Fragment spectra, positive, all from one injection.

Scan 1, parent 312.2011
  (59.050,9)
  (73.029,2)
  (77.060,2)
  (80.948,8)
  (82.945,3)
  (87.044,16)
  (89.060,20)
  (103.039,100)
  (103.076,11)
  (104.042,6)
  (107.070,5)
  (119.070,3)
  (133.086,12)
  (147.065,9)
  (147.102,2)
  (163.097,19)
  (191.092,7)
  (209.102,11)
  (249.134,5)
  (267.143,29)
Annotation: C13H30NO7+; most likely C13H26O7 as [M+NH4]+. No structure assigned. This scan alone may not settle the call. tR 1.6 min.
Fragment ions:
  m/z 267.143 C11H23O7+ (C2H7N lost)
  m/z 249.134 C11H21O6+ (C2H9NO lost)
  m/z 209.102 C8H17O6+
  m/z 163.097 C7H15O4+
  m/z 147.065 C6H11O4+
  m/z 133.086 C6H13O3+
  m/z 107.070 C4H11O3+
  m/z 103.076 C5H11O2+
  m/z 103.039 C4H7O3+
  m/z 89.060 C4H9O2+
  m/z 87.044 C4H7O2+
  m/z 59.050 C3H7O+
Possible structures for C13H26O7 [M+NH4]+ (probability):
  CCOC(=O)CCOCCOCCOCCOCCO: 0.11
  CC(=O)COCCOCCOCCOCCOCCO: 0.10
  CCC(=O)OCCOCCOCCOCCOCCO (in silico): 0.07
  OCCOCCOCCOCCOCCOCC1CO1: 0.06
  O=CCCOCCOCCOCCOCCOCCO (in silico): 0.03
  other: 0.63

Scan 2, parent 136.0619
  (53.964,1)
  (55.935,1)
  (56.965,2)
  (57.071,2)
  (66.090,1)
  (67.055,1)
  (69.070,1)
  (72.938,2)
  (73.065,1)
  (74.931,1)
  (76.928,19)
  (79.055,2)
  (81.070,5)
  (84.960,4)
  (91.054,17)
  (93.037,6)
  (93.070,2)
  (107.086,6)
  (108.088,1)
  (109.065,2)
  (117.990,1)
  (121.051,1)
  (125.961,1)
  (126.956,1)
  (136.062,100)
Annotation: Best ion formula, uncertain: C5H6N5+. This scan alone may not settle the call. tR 1.5 min.

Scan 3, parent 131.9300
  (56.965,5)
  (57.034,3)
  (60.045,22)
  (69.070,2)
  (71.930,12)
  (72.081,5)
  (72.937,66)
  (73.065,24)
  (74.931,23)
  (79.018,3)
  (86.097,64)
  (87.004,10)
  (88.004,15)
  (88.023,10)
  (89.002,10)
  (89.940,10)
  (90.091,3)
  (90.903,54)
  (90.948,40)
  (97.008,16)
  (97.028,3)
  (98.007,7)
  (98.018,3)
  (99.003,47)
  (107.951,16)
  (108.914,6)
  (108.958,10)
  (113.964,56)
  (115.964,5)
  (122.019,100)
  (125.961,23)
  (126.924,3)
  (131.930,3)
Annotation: Reads as iron adduct ion (FeC2H3NCl+). tR 1.6 min.

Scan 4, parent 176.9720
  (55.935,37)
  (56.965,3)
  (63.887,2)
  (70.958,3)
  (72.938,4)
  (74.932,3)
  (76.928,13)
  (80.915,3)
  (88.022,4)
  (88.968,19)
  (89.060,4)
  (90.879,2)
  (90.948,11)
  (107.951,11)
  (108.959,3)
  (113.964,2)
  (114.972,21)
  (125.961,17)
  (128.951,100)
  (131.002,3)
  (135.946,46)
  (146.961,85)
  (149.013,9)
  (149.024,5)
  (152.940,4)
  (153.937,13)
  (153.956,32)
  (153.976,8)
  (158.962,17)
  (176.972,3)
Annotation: Likely inorganic or metal-containing ion. tR 1.5 min.

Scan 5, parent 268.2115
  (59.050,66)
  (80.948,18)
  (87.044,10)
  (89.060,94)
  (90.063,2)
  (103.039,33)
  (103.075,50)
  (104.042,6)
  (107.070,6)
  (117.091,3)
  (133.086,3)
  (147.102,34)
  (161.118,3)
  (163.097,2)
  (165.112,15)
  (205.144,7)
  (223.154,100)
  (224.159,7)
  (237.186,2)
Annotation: C12H30NO5+; most likely C12H26O5 as [M+NH4]+. No structure assigned. This scan alone may not settle the call. tR 1.6 min.
Fragment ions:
  m/z 223.154 C10H23O5+ (C2H7N lost)
  m/z 205.144 C10H21O4+ (C2H9NO lost)
  m/z 165.112 C7H17O4+
  m/z 147.102 C7H15O3+
  m/z 107.070 C4H11O3+
  m/z 103.075 C5H11O2+
  m/z 103.039 C4H7O3+
  m/z 89.060 C4H9O2+
  m/z 87.044 C4H7O2+
  m/z 59.050 C3H7O+
Possible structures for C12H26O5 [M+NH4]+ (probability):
  3,6,9,12,15-Pentaoxaheptadecane, CCOCCOCCOCCOCCOCC: 0.28
  other: 0.72

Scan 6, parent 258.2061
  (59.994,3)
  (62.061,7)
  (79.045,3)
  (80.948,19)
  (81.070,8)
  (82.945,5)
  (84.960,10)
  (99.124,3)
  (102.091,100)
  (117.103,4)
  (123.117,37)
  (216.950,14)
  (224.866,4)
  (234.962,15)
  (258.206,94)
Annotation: Composition C14H28NO3+; not identified further. This scan alone may not settle the call. tR 1.5 min.
Fragment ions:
  m/z 258.206 C14H28NO3+ (precursor)
  m/z 123.117 C9H15+
  m/z 102.091 C5H12NO+
  m/z 81.070 C6H9+
  m/z 62.061 C2H8NO+

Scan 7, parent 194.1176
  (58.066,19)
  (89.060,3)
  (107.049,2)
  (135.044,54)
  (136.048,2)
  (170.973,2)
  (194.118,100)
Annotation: C11H16NO2+; most likely C11H16NO2 as [M]+. No structure assigned. tR 1.5 min.
Fragment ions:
  m/z 194.118 C11H16NO2+ (precursor)
  m/z 135.044 C8H7O2+ (C3H9N lost)
  m/z 107.049 C7H7O+ (C4H9NO lost)
  m/z 58.066 C3H8N+
Possible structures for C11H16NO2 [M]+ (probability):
  (4-carboxyphenyl)methyl-trimethylazanium, C[N+](C)(C)Cc1ccc(C(=O)O)cc1: 0.57
  (3-carboxyphenyl)methyl-trimethylazanium, C[N+](C)(C)Cc1cccc(C(=O)O)c1: 0.06
  other: 0.37

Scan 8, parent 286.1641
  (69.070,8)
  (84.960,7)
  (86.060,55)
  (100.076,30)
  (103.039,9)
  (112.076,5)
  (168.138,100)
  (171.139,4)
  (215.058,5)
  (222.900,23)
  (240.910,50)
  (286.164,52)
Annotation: Best ion formula, uncertain: C14H24NO5+. This scan alone may not settle the call. tR 1.5 min.
Fragment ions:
  m/z 286.164 C14H24NO5+ (precursor)
  m/z 171.139 C10H19O2+
  m/z 168.138 C10H18NO+
  m/z 112.076 C6H10NO+
  m/z 103.039 C4H7O3+
  m/z 100.076 C5H10NO+
  m/z 86.060 C4H8NO+
  m/z 69.070 C5H9+

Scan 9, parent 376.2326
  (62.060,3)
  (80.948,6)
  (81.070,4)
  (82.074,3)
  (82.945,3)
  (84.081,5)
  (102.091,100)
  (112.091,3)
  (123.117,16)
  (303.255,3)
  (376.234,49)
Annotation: A weak lead: LDGTS 8:1;O, C18H33NO7, [M+H]+. This scan alone may not settle the call. tR 1.5 min.
Fragment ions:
  m/z 376.234 C18H34NO7+ (precursor)
  m/z 123.117 C9H15+
  m/z 102.091 C5H12NO+
  m/z 84.081 C5H10N+

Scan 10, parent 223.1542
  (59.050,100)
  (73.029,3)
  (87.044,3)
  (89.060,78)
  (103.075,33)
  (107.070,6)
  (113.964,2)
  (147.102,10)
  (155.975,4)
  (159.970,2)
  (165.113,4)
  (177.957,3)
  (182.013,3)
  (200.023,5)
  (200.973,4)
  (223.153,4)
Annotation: [M+H]+ of C10H22O5; probably Tetraglyme, COCCOCCOCCOCCOC or a near isomer. Class: Organooxygen compounds. tR 1.6 min.
Fragment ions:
  m/z 223.153 C10H23O5+ (precursor)
  m/z 147.102 C7H15O3+ (C3H8O2 lost)
  m/z 107.070 C4H11O3+
  m/z 103.075 C5H11O2+
  m/z 89.060 C4H9O2+
  m/z 59.050 C3H7O+
Possible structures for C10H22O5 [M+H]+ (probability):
  Tetraglyme, COCCOCCOCCOCCOC: 0.39
  CC(O)COC(C)COCCOCCO (in silico): 0.04
  other: 0.57

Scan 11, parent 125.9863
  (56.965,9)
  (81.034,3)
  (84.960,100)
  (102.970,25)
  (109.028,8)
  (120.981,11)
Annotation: Reads as calcium adduct ion (CaC3H4NO2+). tR 1.6 min.

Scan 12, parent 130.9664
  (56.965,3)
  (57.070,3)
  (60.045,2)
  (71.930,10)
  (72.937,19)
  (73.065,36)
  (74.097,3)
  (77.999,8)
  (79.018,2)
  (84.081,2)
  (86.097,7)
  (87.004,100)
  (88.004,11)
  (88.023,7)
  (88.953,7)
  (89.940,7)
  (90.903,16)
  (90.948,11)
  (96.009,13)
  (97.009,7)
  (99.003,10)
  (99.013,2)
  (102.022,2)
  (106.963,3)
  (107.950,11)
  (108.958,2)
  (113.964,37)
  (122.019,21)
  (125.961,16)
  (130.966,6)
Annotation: Reads as iron adduct ion (FeC2H5NO2+). tR 1.5 min.

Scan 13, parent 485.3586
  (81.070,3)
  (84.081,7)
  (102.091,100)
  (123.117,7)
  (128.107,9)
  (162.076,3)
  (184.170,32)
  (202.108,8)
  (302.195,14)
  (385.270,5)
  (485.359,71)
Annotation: Likely CC1(C)CC(OC(=O)CCC(=O)OC2CC(C)(C)N(CCO)C(C)(C)C2)CC(C)(C)N1CCO (C26H48N2O6, [M+H]+). tR 1.5 min.
Fragment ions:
  m/z 485.359 C26H49N2O6+ (precursor)
  m/z 385.270 C20H37N2O5+
  m/z 302.195 C15H28NO5+
  m/z 202.108 C9H16NO4+
  m/z 184.170 C11H22NO+
  m/z 128.107 C7H14NO+
  m/z 123.117 C9H15+
  m/z 102.091 C5H12NO+
  m/z 84.081 C5H10N+ tetrahydropyridinium (piperidine type)
Possible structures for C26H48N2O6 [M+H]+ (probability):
  CC1(C)CC(OC(=O)CCC(=O)OC2CC(C)(C)N(CCO)C(C)(C)C2)CC(C)(C)N1CCO: 0.71
  CCON1C(C)(C)CC(OC(=O)CCC(=O)OC2CC(C)(C)N(OCC)C(C)(C)C2)CC1(C)C: 0.04
  other: 0.25

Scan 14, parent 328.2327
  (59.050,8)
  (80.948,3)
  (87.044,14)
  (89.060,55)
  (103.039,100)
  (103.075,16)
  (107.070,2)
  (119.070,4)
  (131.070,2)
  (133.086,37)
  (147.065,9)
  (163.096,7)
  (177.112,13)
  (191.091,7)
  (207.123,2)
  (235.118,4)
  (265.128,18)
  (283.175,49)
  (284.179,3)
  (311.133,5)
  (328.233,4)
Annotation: C14H34NO7+; most likely C14H30O7 as [M+NH4]+. No structure assigned. Class: Organooxygen compounds. tR 1.5 min.
Fragment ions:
  m/z 328.233 C14H34NO7+ (precursor)
  m/z 283.175 C12H27O7+ (C2H7N lost)
  m/z 177.112 C8H17O4+
  m/z 163.096 C7H15O4+
  m/z 147.065 C6H11O4+
  m/z 133.086 C6H13O3+
  m/z 103.075 C5H11O2+
  m/z 103.039 C4H7O3+
  m/z 89.060 C4H9O2+
  m/z 87.044 C4H7O2+
  m/z 59.050 C3H7O+

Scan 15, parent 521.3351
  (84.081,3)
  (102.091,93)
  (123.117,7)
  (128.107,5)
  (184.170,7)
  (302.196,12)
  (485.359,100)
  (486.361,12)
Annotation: Best ion formula, uncertain: C30H46N2NaO4+. Another ion of the same compound would help confirm this. Some main peaks are unassigned, so the spectrum may be mixed. tR 1.6 min.

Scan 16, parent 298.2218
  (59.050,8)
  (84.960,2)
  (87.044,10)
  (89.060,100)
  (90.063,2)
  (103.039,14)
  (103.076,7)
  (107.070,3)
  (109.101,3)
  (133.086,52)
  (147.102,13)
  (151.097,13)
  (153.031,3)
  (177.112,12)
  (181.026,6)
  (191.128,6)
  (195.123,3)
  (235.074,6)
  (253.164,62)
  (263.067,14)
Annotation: Best ion formula, uncertain: C13H32NO6+. tR 1.6 min.
Fragment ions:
  m/z 253.164 C11H25O6+ (C2H7N lost)
  m/z 151.097 C6H15O4+
  m/z 147.102 C7H15O3+
  m/z 133.086 C6H13O3+
  m/z 103.076 C5H11O2+
  m/z 103.039 C4H7O3+
  m/z 89.060 C4H9O2+
  m/z 87.044 C4H7O2+
  m/z 59.050 C3H7O+

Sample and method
Source given for the study: environmental samples
Acquired on: Q Exactive
Preparation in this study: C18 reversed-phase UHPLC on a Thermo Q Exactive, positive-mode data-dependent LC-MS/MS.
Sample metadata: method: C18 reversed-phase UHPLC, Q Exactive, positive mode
Study: EMP 500 Metabolomics
Accession: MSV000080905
